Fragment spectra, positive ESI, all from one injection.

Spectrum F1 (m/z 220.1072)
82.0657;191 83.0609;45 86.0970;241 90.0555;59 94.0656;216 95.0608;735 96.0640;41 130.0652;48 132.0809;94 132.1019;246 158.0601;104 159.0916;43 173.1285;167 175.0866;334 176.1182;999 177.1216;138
C11H14N3O2+; most likely C11H13N3O2 as [M+H]+. No structure assigned. RT = 0.6 min.
Peak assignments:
  82.0657 C5H8N+
  83.0609 C4H7N2+
  90.0555 C3H8NO2+
  94.0656 C6H8N+
  95.0608 C5H7N2+
  130.0652 C9H8N+
  132.0809 C9H10N+
  158.0601 C10H8NO+
  159.0916 C10H11N2+
  175.0866 C10H11N2O+
  176.1182 C10H14N3+

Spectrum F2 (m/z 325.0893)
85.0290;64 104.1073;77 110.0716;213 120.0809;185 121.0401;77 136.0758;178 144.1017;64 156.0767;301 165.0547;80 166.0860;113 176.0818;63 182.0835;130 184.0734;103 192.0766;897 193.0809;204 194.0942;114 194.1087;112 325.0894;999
Small ions: 156.0767 C6H10N3O2+, 136.0758 C8H10NO+, 120.0809 C8H10N+, 104.1073 C5H14NO+, 85.0290 C4H5O2+. No confident formula. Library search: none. RT = 0.6 min

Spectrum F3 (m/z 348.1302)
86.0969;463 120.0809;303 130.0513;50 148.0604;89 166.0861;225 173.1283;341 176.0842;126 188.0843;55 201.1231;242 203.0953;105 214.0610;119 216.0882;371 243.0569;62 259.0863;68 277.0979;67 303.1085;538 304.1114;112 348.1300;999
[M+H]+ of C15H17N5O5; best candidate, uncertain: Kinetin Riboside, OCC1OC(n2cnc3c(NCc4ccco4)ncnc32)C(O)C1O. RT = 0.6 min.
Chance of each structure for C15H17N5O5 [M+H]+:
  Kinetin Riboside, OCC1OC(n2cnc3c(NCc4ccco4)ncnc32)C(O)C1O: 52%
  other: 48%
Peak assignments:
  86.0969 C5H12N+
  120.0809 C8H10N+
  148.0604 C5H10NO4+
  166.0861 C9H12NO2+
  176.0842 C11H12O2+•
  214.0610 C11H8N3O2+
  216.0882 C10H10N5O+
  259.0863 C15H9N5+•
  303.1085 C14H15N4O4+
  348.1300 C15H18N5O5+ precursor

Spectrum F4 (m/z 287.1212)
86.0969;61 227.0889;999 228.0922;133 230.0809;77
Small ions: 86.0969 C5H12N+. Ranked ion formulas (unconfirmed): C16H19N2OS+, score 0.40; C10H20N2NaO6+, score 0.10. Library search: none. RT = 0.6 min

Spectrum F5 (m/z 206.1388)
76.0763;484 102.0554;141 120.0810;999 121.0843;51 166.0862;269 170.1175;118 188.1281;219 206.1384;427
[M+H]+ of C9H19NO4, probably Dexpanthenol, CC(C)(CO)C(O)C(=O)NCCCO. RT = 0.6 min.
Chance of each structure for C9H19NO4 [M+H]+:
  Dexpanthenol, CC(C)(CO)C(O)C(=O)NCCCO: 74%
  other: 26%
Peak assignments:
  76.0763 C3H10NO+
  102.0554 C4H8NO2+ from *C(=O)NCCCO
  120.0810 C8H10N+
  170.1175 C9H16NO2+
  188.1281 C9H18NO3+
  206.1384 C9H20NO4+ precursor

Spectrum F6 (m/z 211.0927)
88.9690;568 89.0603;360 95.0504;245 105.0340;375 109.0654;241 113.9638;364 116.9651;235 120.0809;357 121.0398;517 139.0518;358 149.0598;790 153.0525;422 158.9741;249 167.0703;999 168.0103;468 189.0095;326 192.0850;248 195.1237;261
Small ions: 89.0603 C4H9O2+. No confident formula. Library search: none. RT = 0.6 min

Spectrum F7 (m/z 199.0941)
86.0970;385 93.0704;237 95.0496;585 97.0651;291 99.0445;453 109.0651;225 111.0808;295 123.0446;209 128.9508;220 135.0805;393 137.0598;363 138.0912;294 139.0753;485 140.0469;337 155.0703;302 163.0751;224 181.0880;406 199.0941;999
Small ions: 155.0703 C8H11O3+, 123.0446 C7H7O2+. No confident formula. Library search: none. RT = 0.6 min

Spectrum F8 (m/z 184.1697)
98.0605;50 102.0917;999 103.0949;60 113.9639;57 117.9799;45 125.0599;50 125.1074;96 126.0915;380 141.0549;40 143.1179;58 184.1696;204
C11H22NO+; most likely C11H21NO as [M+H]+. No structure assigned. RT = 0.6 min.
Peak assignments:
  98.0605 C5H8NO+
  102.0917 C5H12NO+
  126.0915 C7H12NO+
  184.1696 C11H22NO+ precursor

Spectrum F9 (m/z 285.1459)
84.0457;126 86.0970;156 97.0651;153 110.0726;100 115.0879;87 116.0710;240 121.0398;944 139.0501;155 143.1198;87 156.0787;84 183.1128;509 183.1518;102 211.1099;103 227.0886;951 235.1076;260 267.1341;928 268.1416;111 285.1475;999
Small ions: 139.0501 C6H7N2O2+, 116.0710 C5H10NO2+, 97.0651 C6H9O+, 86.0970 C5H12N+. No confident formula. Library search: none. RT = 0.6 min

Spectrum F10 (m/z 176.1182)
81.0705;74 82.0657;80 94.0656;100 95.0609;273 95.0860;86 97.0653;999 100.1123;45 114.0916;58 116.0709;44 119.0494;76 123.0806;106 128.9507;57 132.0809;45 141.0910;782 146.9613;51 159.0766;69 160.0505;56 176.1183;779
Tentative composition C10H14N3+. A better scan would help confirm this. Some main peaks are unassigned, so the spectrum may be mixed. RT = 0.7 min

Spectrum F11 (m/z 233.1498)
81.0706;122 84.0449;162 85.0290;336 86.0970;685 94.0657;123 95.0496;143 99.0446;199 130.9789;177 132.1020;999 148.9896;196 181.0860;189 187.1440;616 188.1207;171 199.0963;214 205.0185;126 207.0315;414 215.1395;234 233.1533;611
Neutral losses: H2O to 215.1395, CH2O2 to 187.1440. Small ions: 132.1020 C6H14NO2+, 99.0446 C5H7O2+, 95.0496 C6H7O+, 86.0970 C5H12N+, 85.0290 C4H5O2+, 84.0449 C4H6NO+, 81.0706 C6H9+. No confident formula. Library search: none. RT = 0.7 min

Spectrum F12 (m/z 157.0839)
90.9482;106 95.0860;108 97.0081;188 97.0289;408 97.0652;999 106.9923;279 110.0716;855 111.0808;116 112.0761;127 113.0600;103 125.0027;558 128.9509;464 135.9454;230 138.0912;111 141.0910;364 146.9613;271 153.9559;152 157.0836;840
Tentative composition C6H14NaO3+. The call may need more than this one scan. Some main peaks are unassigned, so the spectrum may be mixed. RT = 0.7 min

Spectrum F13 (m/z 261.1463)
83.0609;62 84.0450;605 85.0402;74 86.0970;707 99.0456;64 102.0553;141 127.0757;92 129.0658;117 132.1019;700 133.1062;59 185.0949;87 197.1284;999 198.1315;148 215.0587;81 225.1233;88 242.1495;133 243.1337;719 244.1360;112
Tentatively Glu-Leu, CC(C)CC(NC(=O)C(N)CCC(=O)O)C(=O)O or a related isomer (C11H20N2O5, [M+H]+). RT = 0.7 min.
Chance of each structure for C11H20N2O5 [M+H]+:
  Glu-Leu, CC(C)CC(NC(=O)C(N)CCC(=O)O)C(=O)O: 41%
  other: 59%
Peak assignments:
  83.0609 C4H7N2+
  84.0450 C4H6NO+
  85.0402 C3H5N2O+
  86.0970 C5H12N+
  102.0553 C4H8NO2+
  127.0757 C7H11O2+
  129.0658 C5H9N2O2+
  132.1019 C6H14NO2+
  197.1284 C10H17N2O2+
  225.1233 C11H17N2O3+
  243.1337 C11H19N2O4+

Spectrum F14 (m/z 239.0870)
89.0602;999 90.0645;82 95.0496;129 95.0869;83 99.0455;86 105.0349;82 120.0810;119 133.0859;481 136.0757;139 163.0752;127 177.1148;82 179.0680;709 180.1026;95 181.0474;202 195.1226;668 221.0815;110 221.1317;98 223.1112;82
Small ions: 120.0810 C8H10N+, 95.0496 C6H7O+. No confident formula. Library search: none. RT = 0.7 min

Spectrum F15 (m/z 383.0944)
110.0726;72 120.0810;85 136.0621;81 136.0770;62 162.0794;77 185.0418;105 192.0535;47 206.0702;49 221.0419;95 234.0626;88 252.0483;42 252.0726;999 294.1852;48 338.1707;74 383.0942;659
Tentative composition C15H20NaO10+. Some main peaks are unassigned, so the spectrum may be mixed. RT = 0.7 min

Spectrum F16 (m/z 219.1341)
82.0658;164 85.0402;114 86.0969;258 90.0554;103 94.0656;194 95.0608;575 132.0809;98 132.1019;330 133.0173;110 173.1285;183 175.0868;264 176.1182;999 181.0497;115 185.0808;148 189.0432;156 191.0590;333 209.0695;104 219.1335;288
Tentative composition C9H19N2O4+. RT = 0.7 min

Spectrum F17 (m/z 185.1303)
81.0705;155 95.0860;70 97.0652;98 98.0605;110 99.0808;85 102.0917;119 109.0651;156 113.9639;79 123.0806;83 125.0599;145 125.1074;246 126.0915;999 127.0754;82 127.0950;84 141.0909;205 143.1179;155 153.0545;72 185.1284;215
C9H17N2O2+; most likely C9H16N2O2 as [M+H]+. No structure assigned. RT = 0.7 min.
Chance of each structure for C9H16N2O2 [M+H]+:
  N-[3-(2-oxopyrrolidin-1-yl)propyl]acetamide, CC(=O)NCCCN1CCCC1=O: 10%
  other: 90%
Peak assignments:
  81.0705 C6H9+
  95.0860 C7H11+
  97.0652 C6H9O+
  98.0605 C5H8NO+
  99.0808 C6H11O+
  102.0917 C5H12NO+
  109.0651 C7H9O+
  125.0599 C7H9O2+
  126.0915 C7H12NO+
  127.0754 C7H11O2+
  141.0909 C8H13O2+
  143.1179 C7H15N2O+
  185.1284 C9H17N2O2+ precursor

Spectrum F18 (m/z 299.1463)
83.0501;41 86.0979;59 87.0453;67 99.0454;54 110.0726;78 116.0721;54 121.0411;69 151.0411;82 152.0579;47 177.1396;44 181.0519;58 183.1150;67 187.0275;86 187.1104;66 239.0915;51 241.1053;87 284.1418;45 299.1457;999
No confident formula. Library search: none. RT = 0.7 min

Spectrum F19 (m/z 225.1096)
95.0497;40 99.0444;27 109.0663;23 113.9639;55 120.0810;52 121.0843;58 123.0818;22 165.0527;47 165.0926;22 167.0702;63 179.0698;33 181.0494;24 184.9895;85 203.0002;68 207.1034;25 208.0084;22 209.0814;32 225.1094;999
Small ions: 120.0810 C8H10N+, 99.0444 C5H7O2+. No confident formula. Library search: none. RT = 0.7 min

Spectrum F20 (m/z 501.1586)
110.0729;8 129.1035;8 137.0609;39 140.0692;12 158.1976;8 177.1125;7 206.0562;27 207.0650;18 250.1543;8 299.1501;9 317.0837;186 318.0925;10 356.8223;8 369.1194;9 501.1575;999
Tentatively COc1cc(OC)c(OC2OC(COC3OCC(O)(CO)C3O)C(O)C(O)C2O)c(OC)c1 or a related isomer (C20H30O13, [M+Na]+). RT = 0.8 min.
Peak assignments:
  177.1125 C8H17O4+
  207.0650 C11H11O4+
  299.1501 C15H23O6+
  317.0837 C11H18NaO9+
  369.1194 C17H21O9+
  501.1575 C20H30NaO13+ precursor

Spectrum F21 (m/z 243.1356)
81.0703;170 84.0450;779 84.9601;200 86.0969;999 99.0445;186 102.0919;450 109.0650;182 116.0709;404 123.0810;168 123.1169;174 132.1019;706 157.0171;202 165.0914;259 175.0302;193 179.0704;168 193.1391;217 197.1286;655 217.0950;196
Small ions: 132.1019 C6H14NO2+, 123.1169 C9H15+, 116.0709 C5H10NO2+, 109.0650 C7H9O+, 102.0919 C5H12NO+, 99.0445 C5H7O2+, 86.0969 C5H12N+, 84.0450 C4H6NO+, 81.0703 C6H9+. No confident formula. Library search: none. RT = 0.8 min

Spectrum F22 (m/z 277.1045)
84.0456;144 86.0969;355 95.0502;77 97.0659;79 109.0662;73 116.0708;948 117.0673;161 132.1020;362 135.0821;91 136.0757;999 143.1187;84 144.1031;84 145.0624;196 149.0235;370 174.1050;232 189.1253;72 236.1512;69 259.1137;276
Neutral losses: C5H8O4 to 145.0624. Small ions: 143.1187 C7H15N2O+, 136.0757 C8H10NO+, 132.1020 C6H14NO2+, 116.0708 C5H10NO2+, 86.0969 C5H12N+. No confident formula. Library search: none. RT = 0.8 min

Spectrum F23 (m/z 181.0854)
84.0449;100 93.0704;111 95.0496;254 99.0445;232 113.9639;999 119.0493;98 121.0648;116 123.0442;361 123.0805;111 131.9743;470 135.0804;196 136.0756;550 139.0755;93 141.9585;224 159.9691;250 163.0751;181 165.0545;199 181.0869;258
Tentative composition C10H13O3+. RT = 0.8 min

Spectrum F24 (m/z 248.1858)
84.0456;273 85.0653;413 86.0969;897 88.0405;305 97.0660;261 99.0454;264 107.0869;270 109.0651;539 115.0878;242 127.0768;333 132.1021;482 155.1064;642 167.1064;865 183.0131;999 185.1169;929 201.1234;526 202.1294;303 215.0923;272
Tentative composition C12H26NO4+. A better scan would help confirm this. RT = 0.8 min

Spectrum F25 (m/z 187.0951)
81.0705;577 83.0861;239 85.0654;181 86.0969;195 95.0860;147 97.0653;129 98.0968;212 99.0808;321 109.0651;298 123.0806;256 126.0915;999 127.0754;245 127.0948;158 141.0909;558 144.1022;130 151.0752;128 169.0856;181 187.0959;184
Neutral losses: H2O to 169.0856, 2 H2O to 151.0752, CH2O2 to 141.0909. Small ions: 127.0754 C7H11O2+, 126.0915 C7H12NO+, 109.0651 C7H9O+, 99.0808 C6H11O+, 97.0653 C6H9O+, 95.0860 C7H11+, 85.0654 C5H9O+, 83.0861 C6H11+, 81.0705 C6H9+. No confident formula. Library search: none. RT = 0.8 min

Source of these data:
Listed for the study as a whole: Homo sapiens, environmental samples
MS platform: Orbitrap (Q-Exactive)
Study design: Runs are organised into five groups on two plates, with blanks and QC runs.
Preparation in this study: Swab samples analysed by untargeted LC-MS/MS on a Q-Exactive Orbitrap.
Material: swab
MassIVE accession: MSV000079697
